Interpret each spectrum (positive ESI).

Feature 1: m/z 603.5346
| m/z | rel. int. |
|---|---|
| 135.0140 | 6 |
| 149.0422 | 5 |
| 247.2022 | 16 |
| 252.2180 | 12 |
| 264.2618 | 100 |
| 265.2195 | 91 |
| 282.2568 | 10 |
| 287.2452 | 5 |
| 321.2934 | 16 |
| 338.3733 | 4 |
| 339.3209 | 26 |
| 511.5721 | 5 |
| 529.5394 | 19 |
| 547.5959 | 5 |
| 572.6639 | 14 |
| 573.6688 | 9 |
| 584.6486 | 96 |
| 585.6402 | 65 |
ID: Ion formula probably C39H71O4+. Some main peaks are unassigned, so the spectrum may be mixed. It comes off at 61.5 min.

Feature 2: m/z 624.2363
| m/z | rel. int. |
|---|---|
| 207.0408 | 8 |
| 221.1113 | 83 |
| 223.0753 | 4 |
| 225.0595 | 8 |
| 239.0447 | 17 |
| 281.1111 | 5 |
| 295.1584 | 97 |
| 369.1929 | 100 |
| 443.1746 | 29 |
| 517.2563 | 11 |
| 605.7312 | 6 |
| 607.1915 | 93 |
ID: Reads as siloxane background ion. A better scan would help confirm this. (p = 0.93). It comes off at 61.6 min.

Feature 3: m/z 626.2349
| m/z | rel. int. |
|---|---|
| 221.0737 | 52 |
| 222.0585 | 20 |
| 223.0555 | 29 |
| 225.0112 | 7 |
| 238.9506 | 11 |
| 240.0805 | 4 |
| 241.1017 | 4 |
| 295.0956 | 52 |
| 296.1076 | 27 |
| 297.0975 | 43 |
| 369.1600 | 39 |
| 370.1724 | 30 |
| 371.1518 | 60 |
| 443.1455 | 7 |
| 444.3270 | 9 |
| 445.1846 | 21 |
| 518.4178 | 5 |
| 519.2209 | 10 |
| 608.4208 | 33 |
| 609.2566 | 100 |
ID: Reads as siloxane background ion. A better scan would help confirm this. (p = 0.93). It comes off at 61.6 min.

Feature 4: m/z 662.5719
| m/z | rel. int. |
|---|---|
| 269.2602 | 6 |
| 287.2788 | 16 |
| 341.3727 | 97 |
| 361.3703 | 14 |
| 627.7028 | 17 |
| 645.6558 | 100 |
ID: Composition C41H76NO5+; not identified further. A better scan would help confirm this. Some main peaks are unassigned, so the spectrum may be mixed. It comes off at 61.6 min.

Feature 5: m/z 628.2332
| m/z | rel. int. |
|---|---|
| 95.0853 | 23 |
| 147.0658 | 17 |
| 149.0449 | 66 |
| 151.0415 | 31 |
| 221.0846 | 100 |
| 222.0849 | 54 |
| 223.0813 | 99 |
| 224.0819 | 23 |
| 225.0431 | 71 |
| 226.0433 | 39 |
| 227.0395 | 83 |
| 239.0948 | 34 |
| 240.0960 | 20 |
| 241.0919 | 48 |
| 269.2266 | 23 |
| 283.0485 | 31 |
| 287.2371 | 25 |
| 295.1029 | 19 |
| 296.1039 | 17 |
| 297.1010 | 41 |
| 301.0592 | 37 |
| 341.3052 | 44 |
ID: Fragments with one fitting formula: 95.0853 C7H11+. It comes off at 61.7 min.

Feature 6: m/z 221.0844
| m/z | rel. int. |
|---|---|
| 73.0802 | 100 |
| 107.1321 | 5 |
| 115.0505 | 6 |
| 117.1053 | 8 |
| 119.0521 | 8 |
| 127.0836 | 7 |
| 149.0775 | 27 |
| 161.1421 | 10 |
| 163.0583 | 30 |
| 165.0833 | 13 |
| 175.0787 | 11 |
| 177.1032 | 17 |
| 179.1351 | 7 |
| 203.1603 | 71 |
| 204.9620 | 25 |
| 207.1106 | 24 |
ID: Mass differences fit CH2O2 to 175.0787. It comes off at 61.7 min.

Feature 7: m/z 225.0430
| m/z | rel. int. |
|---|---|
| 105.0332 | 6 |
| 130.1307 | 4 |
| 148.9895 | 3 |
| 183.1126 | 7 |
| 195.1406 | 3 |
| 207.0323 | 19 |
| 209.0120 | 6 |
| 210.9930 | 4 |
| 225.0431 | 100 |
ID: Reads as siloxane background ion. (p = 0.95). It comes off at 61.8 min.

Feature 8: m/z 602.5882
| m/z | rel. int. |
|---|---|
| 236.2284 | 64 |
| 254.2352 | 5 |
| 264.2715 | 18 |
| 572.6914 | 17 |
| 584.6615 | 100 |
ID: Ion formula probably C40H76NO2+. A better scan would help confirm this. Some main peaks are unassigned, so the spectrum may be mixed. It comes off at 61.8 min.

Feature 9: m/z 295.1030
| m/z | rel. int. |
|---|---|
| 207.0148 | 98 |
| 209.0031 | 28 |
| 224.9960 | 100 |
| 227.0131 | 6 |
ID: Reads as siloxane background ion. A better scan would help confirm this. (p = 0.93). It comes off at 61.8 min.

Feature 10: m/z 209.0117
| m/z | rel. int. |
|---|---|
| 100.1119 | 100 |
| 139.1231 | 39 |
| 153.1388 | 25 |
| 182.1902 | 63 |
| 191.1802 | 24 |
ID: Unassigned. It comes off at 61.9 min.

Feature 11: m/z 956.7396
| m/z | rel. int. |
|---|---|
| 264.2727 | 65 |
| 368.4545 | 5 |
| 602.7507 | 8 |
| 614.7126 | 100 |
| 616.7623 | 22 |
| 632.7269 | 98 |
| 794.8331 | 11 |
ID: Ion formula probably C54H102NO12+. A better scan would help confirm this. It comes off at 62.4 min.

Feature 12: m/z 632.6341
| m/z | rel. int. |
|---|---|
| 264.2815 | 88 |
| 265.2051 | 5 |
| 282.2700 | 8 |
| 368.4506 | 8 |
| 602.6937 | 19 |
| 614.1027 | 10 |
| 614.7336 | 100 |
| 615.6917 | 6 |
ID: Composition C42H82NO2+; not identified further. A better scan would help confirm this. It comes off at 62.5 min.

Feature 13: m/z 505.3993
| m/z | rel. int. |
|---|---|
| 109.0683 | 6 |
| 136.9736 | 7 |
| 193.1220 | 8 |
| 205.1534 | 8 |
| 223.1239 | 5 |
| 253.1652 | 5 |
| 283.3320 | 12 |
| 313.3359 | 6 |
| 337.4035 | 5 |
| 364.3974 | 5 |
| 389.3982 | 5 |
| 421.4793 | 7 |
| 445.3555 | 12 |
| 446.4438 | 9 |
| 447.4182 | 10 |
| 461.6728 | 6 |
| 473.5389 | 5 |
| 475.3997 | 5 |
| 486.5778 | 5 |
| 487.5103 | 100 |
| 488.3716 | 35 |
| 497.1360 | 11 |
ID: Ion formula probably C30H53N2O4+. A better scan would help confirm this. It comes off at 62.5 min.

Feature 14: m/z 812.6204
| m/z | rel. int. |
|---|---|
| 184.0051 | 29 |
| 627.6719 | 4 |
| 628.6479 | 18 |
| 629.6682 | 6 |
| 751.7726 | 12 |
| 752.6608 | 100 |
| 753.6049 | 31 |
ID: Ion formula probably C46H87NO8P+. A better scan would help confirm this. Some main peaks are unassigned, so the spectrum may be mixed. It comes off at 62.6 min.

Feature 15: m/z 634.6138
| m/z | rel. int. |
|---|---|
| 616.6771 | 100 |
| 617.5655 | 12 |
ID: Composition C41H80NO3+; not identified further. A better scan would help confirm this. Some main peaks are unassigned, so the spectrum may be mixed. It comes off at 62.8 min.

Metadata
Species: Homo sapiens
Mass spectrometer: LTQ Orbitrap Velos
This injection: treatment: icMERS-CoV infection; method: lipidomics LC-MS/MS, positive mode, HSS T3, LTQ Orbitrap Velos; material: primary lung fibroblasts; time: 24 h
Dataset: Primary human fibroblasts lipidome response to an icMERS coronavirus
